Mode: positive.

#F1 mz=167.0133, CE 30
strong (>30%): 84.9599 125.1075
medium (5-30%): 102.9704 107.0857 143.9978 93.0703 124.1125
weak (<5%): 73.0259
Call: Reads as calcium adduct ion (CaC5H7N2O2+). Confidence 0.65. Elutes at 11.9 min.

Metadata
Species: Homo sapiens
Instrument: Thermo Q Exactive Plus Orbitrap
Study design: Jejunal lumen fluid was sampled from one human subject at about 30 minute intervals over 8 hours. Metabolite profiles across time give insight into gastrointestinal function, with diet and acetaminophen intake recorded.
Sample: method: HILIC, positive mode; time: time point 13; material: jejunum lumen supernatant; factor: Time point 13
Dataset: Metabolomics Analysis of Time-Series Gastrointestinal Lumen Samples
